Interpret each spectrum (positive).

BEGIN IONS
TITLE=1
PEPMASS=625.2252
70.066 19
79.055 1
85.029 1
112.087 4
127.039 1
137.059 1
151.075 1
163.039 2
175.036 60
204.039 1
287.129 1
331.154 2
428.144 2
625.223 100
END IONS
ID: Small ions: 112.087 C5H10N3+, 70.066 C4H8N+. Energy setting: 27.5.

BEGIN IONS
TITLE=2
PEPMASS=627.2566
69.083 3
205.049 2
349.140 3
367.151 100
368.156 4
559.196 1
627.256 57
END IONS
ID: Ranked ion formulas (unconfirmed): C30H44O12P+, score 0.20; C35H40NaO9+, score 0.20. Energy setting: 27.5.

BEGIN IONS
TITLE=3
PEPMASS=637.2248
100.113 1
189.052 2 C9H10NaO3+
210.148 1
233.079 1 C11H14NaO4+
245.079 1 C12H14NaO4+
382.416 1
414.371 1
425.119 3 C21H22NaO8+
440.144 7 C22H25NaO8+•
441.153 1
442.159 4 C22H27NaO8+•
443.166 1 C22H28NaO8+
607.206 1
637.224 100 C32H38NaO12+ (precursor)
END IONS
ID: Ion C32H38NaO12+, likely [M+Na]+ of C32H38O12; structure open. Energy setting: 27.5.
Possible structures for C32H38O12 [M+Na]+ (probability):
- buddlenol C, COc1cc(C(O)C(CO)Oc2c(OC)cc(C3OCC4C(c5cc(OC)c(O)c(OC)c5)OCC34)cc2OC)ccc1O, p=0.13
- COc1cc(C2OCC3C(c4cc(OC)c(OC(CO)C(O)c5cccc(O)c5OC)c(OC)c4)OCC23)cc(OC)c1O, p=0.05
- something else, p=0.82

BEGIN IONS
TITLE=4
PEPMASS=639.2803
391.191 7
405.205 13 C26H29O4+
420.228 9 C25H30N3O3+
421.236 7
465.228 41
479.242 5
488.223 5 C33H30NO3+
503.242 26
521.255 15
537.246 10 C29H35N3O7+•
565.244 49 C33H33N4O5+
580.271 16
607.257 17 C35H35N4O6+
639.280 100 C36H39N4O7+ (precursor)
END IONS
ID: Best ion formula, uncertain: C36H39N4O7+. Energy setting: 27.5.

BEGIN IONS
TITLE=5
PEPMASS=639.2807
421.204 6 C27H25N4O+
435.177 4 C33H23O+
448.187 4 C25H26N3O5+
449.196 11
463.217 6 C34H27N2+
464.221 6
477.187 6
535.234 5 C32H31N4O4+
561.250 4 C34H33N4O4+
564.235 5 C33H32N4O5+•
579.262 7 C34H35N4O5+
621.272 4 C36H37N4O6+
624.255 6
639.281 100 C36H39N4O7+ (precursor)
END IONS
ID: Ion C36H39N4O7+, likely [M+H]+ of C36H38N4O7; structure open. Class: Tetrapyrroles and derivatives. Energy setting: 27.5.

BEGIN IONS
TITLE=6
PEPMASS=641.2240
422.137 9
423.146 7
436.153 9
437.163 11
480.181 10 C30H26NO5+
493.193 10
495.162 8
508.174 10
509.182 7
521.182 19
522.182 7
581.202 80 C32H29N4O7+
599.213 20 C32H31N4O8+
641.222 100 C34H33N4O9+ (precursor)
END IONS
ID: Ion C34H33N4O9+, likely [M+H]+ of C34H32N4O9; structure open. Energy setting: 27.5.

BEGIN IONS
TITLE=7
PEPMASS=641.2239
422.136 9
436.154 9 C28H22NO4+
437.162 11 C26H21N4O3+
451.184 6
480.179 8
493.192 10
495.163 6
508.175 9
509.181 8
521.181 16
581.202 71 C32H29N4O7+
582.207 7
599.213 17 C32H31N4O8+
641.223 100 C34H33N4O9+ (precursor)
END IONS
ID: Ion C34H33N4O9+, likely [M+H]+ of C34H32N4O9; structure open. Energy setting: 27.5.

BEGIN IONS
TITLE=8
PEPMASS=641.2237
422.138 8
423.144 7
436.154 9
437.162 13 C26H21N4O3+
451.183 7
480.180 8 C30H26NO5+
493.189 11
495.163 9
508.174 12
509.180 9
521.181 18
581.200 74
599.213 18 C32H31N4O8+
641.223 100 C34H33N4O9+ (precursor)
END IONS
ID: Ion C34H33N4O9+, likely [M+H]+ of C34H32N4O9; structure open. Energy setting: 27.5.

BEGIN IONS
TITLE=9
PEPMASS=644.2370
85.029 18 C4H5O2+
105.070 19 C8H9+
107.049 31 C7H7O+
133.065 26 C9H9O+
137.060 80 C8H9O2+
149.060 27 C9H9O2+
151.075 27 C9H11O2+
161.060 79 C10H9O2+
161.096 18 C11H13O+
163.075 53 C10H11O2+
189.091 48 C12H13O2+
193.032 16 C10H9O2S+
207.102 100 C12H15O3+
331.154 60
END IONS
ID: Ion C29H42NO13S+, likely [M+NH4]+ of C29H38O13S; structure open. Energy setting: 27.5.

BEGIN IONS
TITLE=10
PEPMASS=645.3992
67.055 44 C5H7+
69.034 52 C4H5O+
81.070 60 C6H9+
85.029 71 C4H5O2+
91.055 39 C7H7+
93.070 54 C7H9+
95.086 58 C7H11+
105.070 54 C8H9+
107.086 77 C8H11+
109.101 55 C8H13+
121.101 39 C9H13+
123.117 38 C9H15+
173.096 49 C12H13O+
645.398 100 C37H57O9+ (precursor)
END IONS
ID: Best ion formula, uncertain: C37H57O9+. Energy setting: 27.5.

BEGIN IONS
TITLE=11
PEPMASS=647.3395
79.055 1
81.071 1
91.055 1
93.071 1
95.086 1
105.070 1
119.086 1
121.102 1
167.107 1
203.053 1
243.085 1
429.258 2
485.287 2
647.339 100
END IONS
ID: Losses from the precursor: C6H10O5 to 485.287. Small ions: 167.107 C10H15O2+, 121.102 C9H13+, 119.086 C9H11+, 105.070 C8H9+, 95.086 C7H11+, 93.071 C7H9+, 91.055 C7H7+, 81.071 C6H9+, 79.055 C6H7+. Energy setting: 27.5.

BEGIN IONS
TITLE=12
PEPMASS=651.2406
71.012 1 C3H3O2+
205.047 1 C9H10NaO4+
219.064 2 C10H12NaO4+
361.104 1 C20H18NaO5+
365.100 1 C19H18NaO6+
377.100 2 C20H18NaO6+
380.119 1
381.121 1
392.123 2 C21H21NaO6+•
395.109 4 C20H20NaO7+
410.133 7 C21H23NaO7+•
411.135 1
428.965 1
651.240 100 C33H40NaO12+ (precursor)
END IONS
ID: Best ion formula, uncertain: C33H40NaO12+. Class: Furanoid lignans. Energy setting: 27.5.

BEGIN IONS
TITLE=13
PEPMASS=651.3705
108.943 1
138.909 1
203.052 3 C6H12NaO6+
205.049 2 C11H9O4+
309.119 1 C12H21O9+
471.308 19 C27H44NaO5+
607.253 8
651.371 100 C33H56NaO11+ (precursor)
END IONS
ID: Best ion formula, uncertain: C33H56NaO11+. Energy setting: 27.5.

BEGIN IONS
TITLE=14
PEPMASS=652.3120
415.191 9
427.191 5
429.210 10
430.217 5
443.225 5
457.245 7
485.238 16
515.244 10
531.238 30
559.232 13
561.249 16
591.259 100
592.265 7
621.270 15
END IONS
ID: Losses from the precursor: CH5N to 621.270, C3H9NO2 to 561.249. Energy setting: 27.5.

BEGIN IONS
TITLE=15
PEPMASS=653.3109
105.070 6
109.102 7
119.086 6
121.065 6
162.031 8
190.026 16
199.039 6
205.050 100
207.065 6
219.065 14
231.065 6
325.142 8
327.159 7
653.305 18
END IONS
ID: Small ions: 121.065 C8H9O+, 119.086 C9H11+, 109.102 C8H13+, 105.070 C8H9+. Ranked ion formulas (unconfirmed): C40H45O8+, score 0.42. Energy setting: 27.5.

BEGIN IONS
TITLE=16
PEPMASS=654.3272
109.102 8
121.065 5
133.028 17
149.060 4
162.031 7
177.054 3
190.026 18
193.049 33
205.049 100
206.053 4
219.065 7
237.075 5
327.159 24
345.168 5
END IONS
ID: Small ions: 109.102 C8H13+. Ranked ion formulas (unconfirmed): C36H48NO10+, score 0.39. Energy setting: 27.5.

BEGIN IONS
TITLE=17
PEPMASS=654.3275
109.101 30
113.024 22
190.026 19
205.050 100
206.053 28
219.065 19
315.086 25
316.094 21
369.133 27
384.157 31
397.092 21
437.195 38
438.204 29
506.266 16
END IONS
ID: Ranked ion formulas (unconfirmed): C36H48NO10+, score 0.50. Under C36H48NO10+: fragments: 437.195 C26H29O6+, 397.092 C21H17O8+, 369.133 C21H21O6+, 315.086 C17H15O6+, 219.065 C12H11O4+, 205.050 C11H9O4+, 113.024 C5H5O3+, 109.101 C8H13+. Energy setting: 27.5.

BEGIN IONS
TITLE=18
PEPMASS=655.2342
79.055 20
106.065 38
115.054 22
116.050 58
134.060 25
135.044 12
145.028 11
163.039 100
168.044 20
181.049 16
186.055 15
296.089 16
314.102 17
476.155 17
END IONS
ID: Ranked ion formulas (unconfirmed): C29H39N2O15+, score 0.81. If right, neutral C29H35NO15, [M+NH4]+. Under C29H39N2O15+: fragments: 476.155 C23H26NO10+, 314.102 C17H16NO5+, 186.055 C11H8NO2+, 181.049 C9H9O4+, 168.044 C11H6NO+, 163.039 C9H7O3+, 145.028 C9H5O2+, 135.044 C8H7O2+, 134.060 C8H8NO+, 116.050 C8H6N+, 115.054 C9H7+, 106.065 C7H8N+, 79.055 C6H7+. Energy setting: 27.5.

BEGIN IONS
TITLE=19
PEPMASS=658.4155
57.034 8 C3H5O+
67.055 18 C5H7+
79.055 20 C6H7+
81.070 100 C6H9+
93.070 14 C7H9+
95.086 14 C7H11+
107.086 7 C8H11+
109.101 6 C8H13+
127.075 9 C7H11O2+
145.086 7 C7H13O3+
201.112 50 C10H17O4+
261.221 11 C18H29O+
335.258 41 C21H35O3+
461.325 14 C28H45O5+
END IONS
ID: Ion C34H60NO11+, likely [M+NH4]+ of C34H56O11; structure open. Energy setting: 27.5.

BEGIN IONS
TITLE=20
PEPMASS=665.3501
61.029 3 C2H5O2+
67.055 5 C5H7+
73.029 2 C3H5O2+
79.055 3 C6H7+
81.070 6 C6H9+
85.029 4 C4H5O2+
91.040 3 C3H7O3+
93.070 4 C7H9+
97.029 2 C5H5O2+
107.086 2 C8H11+
121.102 3 C9H13+
149.132 2 C11H17+
453.210 13 C21H34NaO9+
665.349 100 C33H54NaO12+ (precursor)
END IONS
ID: Ion C33H54NaO12+, likely [M+Na]+ of C33H54O12; structure open. Energy setting: 27.5.

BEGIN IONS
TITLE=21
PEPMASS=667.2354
109.102 1 C8H13+
137.060 1 C8H9O2+
205.049 2 C11H9O4+
219.065 1 C12H11O4+
271.062 1
317.172 1 C17H26NaO4+
373.129 1 C20H21O7+
373.183 1 C16H30NaO8+
425.120 3 C21H22NaO8+
440.143 7 C22H25NaO8+•
441.149 1
487.306 1
619.217 1 C32H36NaO11+
667.236 100 C33H40NaO13+ (precursor)
END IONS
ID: Ion C33H40NaO13+, likely [M+Na]+ of C33H40O13; structure open. Energy setting: 27.5.
Possible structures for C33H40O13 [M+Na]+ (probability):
- COc1cc(C2OCC3C(c4cc(OC)c(OC(CO)C(O)c5ccc(OC)c(O)c5OC)c(OC)c4)OCC23)cc(OC)c1O, p=0.34
- COc1cc(C(O)C(CO)Oc2c(OC)cc(C3OCC4C(c5cc(OC)c(O)c(OC)c5)OCC34)cc2OC)cc(OC)c1O, p=0.21
- something else, p=0.45

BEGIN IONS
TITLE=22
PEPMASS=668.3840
61.029 27 C2H5O2+
67.055 65 C5H7+
69.071 19 C5H9+
79.055 21 C6H7+
81.070 81 C6H9+
85.029 30 C4H5O2+
91.039 27 C3H7O3+
93.070 21 C7H9+
95.086 63 C7H11+
109.101 27 C8H13+
135.117 21 C10H15+
217.195 74 C16H25+
235.205 100 C16H27O+
309.242 45 C19H33O3+
END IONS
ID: Best ion formula, uncertain: C31H58NO14+. Energy setting: 27.5.

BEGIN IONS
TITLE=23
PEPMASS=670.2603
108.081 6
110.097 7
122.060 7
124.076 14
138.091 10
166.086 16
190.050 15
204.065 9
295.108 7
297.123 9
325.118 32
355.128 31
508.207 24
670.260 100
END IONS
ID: Losses from the precursor: C6H10O5 to 508.207. Small ions: 124.076 C7H10NO+, 122.060 C7H8NO+, 110.097 C7H12N+, 108.081 C7H10N+. Ranked ion formulas (unconfirmed): C33H40N3O12+, score 0.09. Energy setting: 27.5.

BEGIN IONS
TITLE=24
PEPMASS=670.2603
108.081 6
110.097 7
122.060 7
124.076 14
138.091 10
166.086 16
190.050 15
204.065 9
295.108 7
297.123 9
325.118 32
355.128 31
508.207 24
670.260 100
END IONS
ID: Losses from the precursor: C6H10O5 to 508.207. Small ions: 124.076 C7H10NO+, 122.060 C7H8NO+, 110.097 C7H12N+, 108.081 C7H10N+. Ranked ion formulas (unconfirmed): C33H40N3O12+, score 0.09. Energy setting: 27.5.

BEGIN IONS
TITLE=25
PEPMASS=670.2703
85.029 60 C4H5O2+
97.029 20 C5H5O2+
103.039 40 C4H7O3+
127.039 19 C6H7O3+
137.060 72 C8H9O2+
145.049 22 C6H9O4+
151.075 55 C9H11O2+
163.075 20 C10H11O2+
189.091 22 C12H13O2+
227.106 16 C15H15O2+
287.127 25 C17H19O4+
313.143 25 C19H21O4+
331.153 100 C19H23O5+
343.154 28 C20H23O5+
END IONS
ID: Best ion formula, uncertain: C31H44NO15+. Energy setting: 27.5.

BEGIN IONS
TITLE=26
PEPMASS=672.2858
69.034 12 C4H5O+
97.029 9 C5H5O2+
137.060 40 C8H9O2+
151.075 47 C9H11O2+
163.075 17 C10H11O2+
177.091 15 C11H13O2+
189.091 16 C12H13O2+
195.080 9 C14H11O+
227.106 15 C15H15O2+
255.102 14 C16H15O3+
285.112 10 C17H17O4+
287.127 24 C17H19O4+
313.143 20 C19H21O4+
331.153 100 C19H23O5+
END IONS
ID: Ion C31H46NO15+, likely [M+NH4]+ of C31H42O15; structure open. Energy setting: 27.5.
Possible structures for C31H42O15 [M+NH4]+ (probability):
- COc1cc(C2Oc3c(OC)cc(CCCO)cc3C2COC2OC(COC3OCC(O)(CO)C3O)C(O)C(O)C2O)ccc1O, p=0.13
- something else, p=0.87

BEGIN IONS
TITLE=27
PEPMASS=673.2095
138.029 1
165.016 2 C6H6NaO4+
174.065 2 C9H11NaO2+•
205.048 1 C9H10NaO4+
281.063 7 C11H14NaO7+
363.104 2 C16H20NaO8+
447.125 2 C20H24NaO10+
461.105 2 C20H22NaO11+
475.123 3
476.128 1
477.138 1
489.138 1
613.195 1 C31H33O13+
673.209 100 C31H38NaO15+ (precursor)
END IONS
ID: Ion C31H38NaO15+, likely [M+Na]+ of C31H38O15; structure open. Energy setting: 27.5.

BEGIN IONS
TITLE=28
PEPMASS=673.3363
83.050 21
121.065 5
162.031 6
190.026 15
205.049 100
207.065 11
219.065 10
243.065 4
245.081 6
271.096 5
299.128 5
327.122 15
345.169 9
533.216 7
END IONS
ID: Ranked ion formulas (unconfirmed): C40H49O9+, score 0.68. If right, neutral C40H48O9, [M+H]+. Under C40H49O9+: fragment formulas: 533.216 C31H33O8+, 345.169 C20H25O5+, 327.122 C19H19O5+, 299.128 C18H19O4+, 271.096 C16H15O4+, 245.081 C14H13O4+, 243.065 C14H11O4+, 219.065 C12H11O4+, 207.065 C11H11O4+, 205.049 C11H9O4+, 121.065 C8H9O+, 83.050 C5H7O+. Energy setting: 27.5.

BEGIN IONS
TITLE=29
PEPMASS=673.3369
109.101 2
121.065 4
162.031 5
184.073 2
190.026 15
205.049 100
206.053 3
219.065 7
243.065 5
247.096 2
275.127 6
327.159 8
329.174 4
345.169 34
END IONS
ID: Ranked ion formulas (unconfirmed): C40H49O9+, score 0.48. Energy setting: 27.5.

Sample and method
Species named by the depositors: Clematis chinensis
Acquired on: Q Exactive
Study: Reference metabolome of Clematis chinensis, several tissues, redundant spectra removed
